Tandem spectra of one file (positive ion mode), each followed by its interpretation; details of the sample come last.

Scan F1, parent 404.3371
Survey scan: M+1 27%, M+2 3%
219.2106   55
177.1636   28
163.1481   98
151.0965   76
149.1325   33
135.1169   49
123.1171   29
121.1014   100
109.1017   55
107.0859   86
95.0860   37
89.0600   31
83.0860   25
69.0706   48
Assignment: Likely formula C22H42O5 ([M+NH4]+, ion C22H46NO5+). Estimated probability 0.84. Eluted at 1.3 min. Collision energy 30.
Peak formulas, by exact mass: 219.2106 = C16H27+; 177.1636 = C13H21+; 163.1481 = C12H19+; 151.0965 = C6H15O4+; 149.1325 = C11H17+; 135.1169 = C10H15+; 123.1171 = C9H15+; 121.1014 = C9H13+; 109.1017 = C8H13+; 107.0859 = C8H11+; 95.0860 = C7H11+; 83.0860 = C6H11+; 69.0706 = C5H9+

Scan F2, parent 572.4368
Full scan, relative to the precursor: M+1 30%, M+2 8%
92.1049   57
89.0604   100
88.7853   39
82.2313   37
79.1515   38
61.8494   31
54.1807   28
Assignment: Tentative composition C28H62NO10+. A better scan would help confirm this. Much of the strong signal is not assigned to this ion. Eluted at 1.3 min. Collision energy 30.

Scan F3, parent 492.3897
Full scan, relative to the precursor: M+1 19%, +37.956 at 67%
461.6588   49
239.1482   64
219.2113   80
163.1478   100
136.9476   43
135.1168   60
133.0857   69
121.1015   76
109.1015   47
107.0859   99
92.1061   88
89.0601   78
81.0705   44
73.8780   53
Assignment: Likely formula C26H50O7 ([M+NH4]+, ion C26H54NO7+). A better scan would help confirm this. Estimated probability 0.86. Eluted at 1.2 min. Collision energy 30.
Peak formulas, by exact mass: 219.2113 = C16H27+; 163.1478 = C12H19+; 135.1168 = C10H15+; 121.1015 = C9H13+; 109.1015 = C8H13+; 107.0859 = C8H11+; 81.0705 = C6H9+

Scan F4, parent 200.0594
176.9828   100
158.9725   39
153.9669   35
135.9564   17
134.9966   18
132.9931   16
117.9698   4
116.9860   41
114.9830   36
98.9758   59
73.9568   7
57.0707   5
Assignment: Probably not a sample metabolite as such: calcium adduct ion, CaC8H13N2Na+. Estimated probability 0.72. The spectrum may be mixed. Eluted at 1.1 min. Collision energy 30.

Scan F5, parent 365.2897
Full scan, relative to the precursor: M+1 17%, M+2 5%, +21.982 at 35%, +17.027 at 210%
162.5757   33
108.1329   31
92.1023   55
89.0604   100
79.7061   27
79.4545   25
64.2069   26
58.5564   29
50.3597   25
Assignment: Tentative composition C19H41O6+. Much of the strong signal is not assigned to this ion. Eluted at 1.1 min. Collision energy 30.

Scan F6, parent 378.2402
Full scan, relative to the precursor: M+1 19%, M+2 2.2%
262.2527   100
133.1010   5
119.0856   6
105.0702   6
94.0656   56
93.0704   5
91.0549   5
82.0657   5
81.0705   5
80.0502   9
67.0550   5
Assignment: Ion formula C18H37NO5P+; adduct and structure open. Eluted at 1.3 min. Collision energy 30.

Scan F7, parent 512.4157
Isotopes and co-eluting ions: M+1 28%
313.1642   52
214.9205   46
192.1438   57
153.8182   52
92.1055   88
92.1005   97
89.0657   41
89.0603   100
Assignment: Tentative composition C26H58NO8+. A better scan would help confirm this. Much of the strong signal is not assigned to this ion. Eluted at 1.3 min. Collision energy 30.

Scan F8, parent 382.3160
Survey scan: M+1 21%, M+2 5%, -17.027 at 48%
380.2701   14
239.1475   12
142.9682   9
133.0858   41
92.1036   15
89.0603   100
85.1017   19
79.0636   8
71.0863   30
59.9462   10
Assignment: Tentatively 3,6,9,12,15-Pentaoxatetracosan-1-ol, CCCCCCCCCOCCOCCOCCOCCOCCO or a related isomer (C19H40O6, [M+NH4]+). Likely class: Organooxygen compounds. Estimated probability 0.51. Eluted at 1.1 min. Collision energy 30.
Peak formulas, by exact mass: 133.0858 = C6H13O3+; 89.0603 = C4H9O2+; 85.1017 = C6H13+; 71.0863 = C5H11+
Possible structures for C19H40O6 [M+NH4]+ (probability): 3,6,9,12,15-Pentaoxatetracosan-1-ol, CCCCCCCCCOCCOCCOCCOCCOCCO 0.37; CCC(C)CCCCCOCCOCCOCCOCCOCCO 0.07; CCCCCCC(C)COCCOCCOCCOCCOCCO 0.07; CCCC(C)CCCCOCCOCCOCCOCCOCCO 0.05; CCCCCC(C)CCOCCOCCOCCOCCOCCO 0.05; other 0.39

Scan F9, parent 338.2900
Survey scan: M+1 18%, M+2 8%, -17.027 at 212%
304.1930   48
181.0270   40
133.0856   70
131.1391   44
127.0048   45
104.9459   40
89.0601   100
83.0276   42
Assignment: Ion formula C17H40NO5+; adduct and structure open. This ion alone may not settle the call. Much of the strong signal is not assigned to this ion. Eluted at 1.1 min. Collision energy 30.

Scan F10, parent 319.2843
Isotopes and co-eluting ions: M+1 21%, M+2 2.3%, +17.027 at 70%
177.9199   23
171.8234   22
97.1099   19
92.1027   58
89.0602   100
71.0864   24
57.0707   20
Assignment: Tentatively Triethylene Glycol Monododecyl Ether, CCCCCCCCCCCCOCCOCCOCCO or a related isomer (C18H38O4, [M+H]+). Estimated probability 0.55. Eluted at 1.2 min. Collision energy 30.
Peak formulas, by exact mass: 71.0864 = C5H11+; 57.0707 = C4H9+
Possible structures for C18H38O4 [M+H]+ (probability): Triethylene Glycol Monododecyl Ether, CCCCCCCCCCCCOCCOCCOCCO 0.23; other 0.77

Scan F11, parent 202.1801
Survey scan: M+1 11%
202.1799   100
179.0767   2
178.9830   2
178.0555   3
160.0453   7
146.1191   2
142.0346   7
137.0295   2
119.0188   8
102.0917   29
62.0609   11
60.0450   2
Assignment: Likely 4-Hydroxy-1-(2-hydroxyethyl)-2,2,6,6-tetramethylpiperidine, CC1(C)CC(O)CC(C)(C)N1CCO or a close isomer (C11H23NO2, [M+H]+). Estimated probability 0.76. Eluted at 1.1 min. Collision energy 30.
Peak formulas, by exact mass: 202.1799 = C11H24NO2+ (precursor); 102.0917 = C5H12NO+; 62.0609 = C2H8NO+; 60.0450 = C2H6NO+
Possible structures for C11H23NO2 [M+H]+ (probability): 4-Hydroxy-1-(2-hydroxyethyl)-2,2,6,6-tetramethylpiperidine, CC1(C)CC(O)CC(C)(C)N1CCO 0.30; other 0.70

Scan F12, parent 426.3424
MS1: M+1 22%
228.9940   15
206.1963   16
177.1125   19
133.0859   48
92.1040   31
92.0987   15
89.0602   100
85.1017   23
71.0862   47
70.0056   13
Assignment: Tentatively CCCCCCCCCOCCOCCOCCOCCOCCOCCO or a related isomer (C21H44O7, [M+NH4]+). Likely class: Organooxygen compounds. Estimated probability 0.51. Eluted at 1.1 min. Collision energy 30.
Peak formulas, by exact mass: 177.1125 = C8H17O4+; 133.0859 = C6H13O3+; 89.0602 = C4H9O2+; 85.1017 = C6H13+; 71.0862 = C5H11+
Possible structures for C21H44O7 [M+NH4]+ (probability): CCCCCCCCCOCCOCCOCCOCCOCCOCCO 0.37; CC(C)CCCCCCOCCOCCOCCOCCOCCOCCO (in silico) 0.04; other 0.59

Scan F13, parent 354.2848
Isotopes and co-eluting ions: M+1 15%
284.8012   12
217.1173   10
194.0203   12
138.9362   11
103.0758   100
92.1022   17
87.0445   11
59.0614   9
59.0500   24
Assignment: Tentative composition C17H40NO6+. Likely class: Organooxygen compounds. A better scan would help confirm this. Estimated probability 0.69. Eluted at 1.1 min. Collision energy 30.
Peak formulas, by exact mass: 103.0758 = C5H11O2+; 87.0445 = C4H7O2+; 59.0500 = C3H7O+
Possible structures for C17H36O6 [M+NH4]+ (probability): CCCCCCOCCOCCOCCOCCOCCOC 0.14; other 0.86

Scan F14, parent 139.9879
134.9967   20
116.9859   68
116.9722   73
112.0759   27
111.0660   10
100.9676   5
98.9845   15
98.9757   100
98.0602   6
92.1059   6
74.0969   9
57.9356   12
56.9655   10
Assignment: Reads as inorganic or metal-containing ion. Estimated probability 0.80. The spectrum may be mixed. Eluted at 1.1 min. Collision energy 30.

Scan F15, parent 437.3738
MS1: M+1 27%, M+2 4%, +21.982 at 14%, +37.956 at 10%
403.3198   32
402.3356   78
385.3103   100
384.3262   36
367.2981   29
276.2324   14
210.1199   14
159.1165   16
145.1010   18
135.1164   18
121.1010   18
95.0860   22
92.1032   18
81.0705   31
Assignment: By mass alone: 121.1010 C9H13+, 95.0860 C7H11+, 81.0705 C6H9+. Eluted at 1.2 min. Collision energy 30.

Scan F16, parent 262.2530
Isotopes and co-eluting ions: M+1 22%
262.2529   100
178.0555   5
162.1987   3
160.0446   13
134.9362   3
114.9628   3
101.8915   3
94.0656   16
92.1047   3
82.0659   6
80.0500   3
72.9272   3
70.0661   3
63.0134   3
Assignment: Ion formula C18H32N+; adduct and structure open. A better scan would help confirm this. Eluted at 1.2 min. Collision energy 30.

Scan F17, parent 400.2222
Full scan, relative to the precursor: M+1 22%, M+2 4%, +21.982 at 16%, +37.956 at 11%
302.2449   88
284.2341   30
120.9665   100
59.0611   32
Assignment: Tentative composition C18H36NNaO5P+. Much of the strong signal is not assigned to this ion. Eluted at 1.2 min. Collision energy 30.

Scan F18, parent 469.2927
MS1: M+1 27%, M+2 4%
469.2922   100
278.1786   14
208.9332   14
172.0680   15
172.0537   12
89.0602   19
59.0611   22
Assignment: Ion formula C24H46KO6+; adduct and structure open. This ion alone may not settle the call. Eluted at 1.3 min. Collision energy 30.

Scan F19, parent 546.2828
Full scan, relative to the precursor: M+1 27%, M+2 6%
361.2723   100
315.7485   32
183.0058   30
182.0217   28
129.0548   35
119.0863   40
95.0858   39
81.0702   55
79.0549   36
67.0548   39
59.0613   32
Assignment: Tentative composition C26H45NO9P+. A better scan would help confirm this. Estimated probability 0.70. Eluted at 1.2 min. Collision energy 30.
Peak formulas, by exact mass: 183.0058 = C4H8O6P+; 182.0217 = C4H9NO5P+; 129.0548 = C6H9O3+; 119.0863 = C9H11+; 95.0858 = C7H11+; 81.0702 = C6H9+; 79.0549 = C6H7+; 67.0548 = C5H7+

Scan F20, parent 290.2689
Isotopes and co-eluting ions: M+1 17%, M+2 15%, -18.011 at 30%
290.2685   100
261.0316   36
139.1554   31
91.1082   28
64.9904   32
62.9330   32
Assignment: Tentative composition C16H36NO3+. Much of the strong signal is not assigned to this ion. Eluted at 1.1 min. Collision energy 30.

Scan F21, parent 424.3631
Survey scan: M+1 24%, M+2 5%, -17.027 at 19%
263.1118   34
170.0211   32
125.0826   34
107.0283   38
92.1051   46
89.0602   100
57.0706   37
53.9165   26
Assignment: Tentatively Laureth-5, CCCCCCCCCCCCOCCOCCOCCOCCOCCO or a related isomer (C22H46O6, [M+NH4]+). Eluted at 1.3 min. Collision energy 30.

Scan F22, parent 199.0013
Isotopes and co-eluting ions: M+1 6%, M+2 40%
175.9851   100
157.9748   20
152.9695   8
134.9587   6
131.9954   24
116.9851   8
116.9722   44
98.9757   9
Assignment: Reads as inorganic or metal-containing ion. Estimated probability 0.80. Eluted at 1.1 min. Collision energy 30.

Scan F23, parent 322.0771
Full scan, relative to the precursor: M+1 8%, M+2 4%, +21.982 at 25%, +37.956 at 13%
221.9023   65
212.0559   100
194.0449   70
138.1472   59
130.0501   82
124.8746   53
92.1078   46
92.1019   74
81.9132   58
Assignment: Ion formula C11H16NO10+; adduct and structure open. A better scan would help confirm this. Much of the strong signal is not assigned to this ion. Eluted at 1.2 min. Collision energy 30.

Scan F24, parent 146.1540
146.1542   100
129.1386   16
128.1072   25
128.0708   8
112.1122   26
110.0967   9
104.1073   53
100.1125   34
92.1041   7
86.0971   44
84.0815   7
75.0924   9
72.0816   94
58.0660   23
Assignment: Likely formula C8H19NO ([M+H]+, ion C8H20NO+). Likely class: Organonitrogen compounds. Estimated probability 0.86. The spectrum may be mixed. Eluted at 1.2 min. Collision energy 30.
Peak formulas, by exact mass: 146.1542 = C8H20NO+ (precursor); 112.1122 = C7H14N+; 104.1073 = C5H14NO+; 100.1125 = C6H14N+; 86.0971 = C5H12N+; 84.0815 = C5H10N+; 72.0816 = C4H10N+; 58.0660 = C3H8N+

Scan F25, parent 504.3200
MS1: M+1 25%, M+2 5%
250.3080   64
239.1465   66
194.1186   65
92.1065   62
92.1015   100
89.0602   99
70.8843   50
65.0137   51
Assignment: Ion formula C22H50NO9S+; adduct and structure open. A better scan would help confirm this. Much of the strong signal is not assigned to this ion. Eluted at 1.3 min. Collision energy 30.

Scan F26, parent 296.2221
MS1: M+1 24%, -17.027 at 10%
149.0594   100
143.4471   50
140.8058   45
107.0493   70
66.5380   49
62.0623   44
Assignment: Tentative composition C17H30NO3+. Much of the strong signal is not assigned to this ion. Eluted at 1.1 min. Collision energy 30.

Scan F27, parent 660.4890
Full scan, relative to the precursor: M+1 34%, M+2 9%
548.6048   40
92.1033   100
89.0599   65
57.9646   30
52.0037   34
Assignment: Ion formula C32H70NO12+; adduct and structure open. A better scan would help confirm this. Much of the strong signal is not assigned to this ion. Eluted at 1.2 min. Collision energy 30.

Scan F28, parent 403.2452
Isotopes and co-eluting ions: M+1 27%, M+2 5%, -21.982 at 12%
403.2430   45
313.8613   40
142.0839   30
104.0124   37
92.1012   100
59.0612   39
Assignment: Tentative composition C19H40KO6+. This ion alone may not settle the call. Much of the strong signal is not assigned to this ion. Eluted at 1.1 min. Collision energy 30.

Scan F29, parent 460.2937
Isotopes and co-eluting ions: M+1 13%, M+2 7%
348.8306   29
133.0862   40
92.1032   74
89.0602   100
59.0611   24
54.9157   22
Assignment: Tentative composition C20H46NO8S+. A better scan would help confirm this. Much of the strong signal is not assigned to this ion. Eluted at 1.3 min. Collision energy 30.

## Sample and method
Sample origin: Homo sapiens
Instrument: Thermo Q Exactive Orbitrap
Study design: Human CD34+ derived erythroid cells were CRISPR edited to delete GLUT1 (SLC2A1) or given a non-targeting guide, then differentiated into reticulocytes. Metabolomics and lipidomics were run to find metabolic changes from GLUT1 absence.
Material: cultured CD34+-derived reticulocytes
Extract: MeOH:MeCN:H2O (5:3:2)
Method: lipidomics, positive mode
Title: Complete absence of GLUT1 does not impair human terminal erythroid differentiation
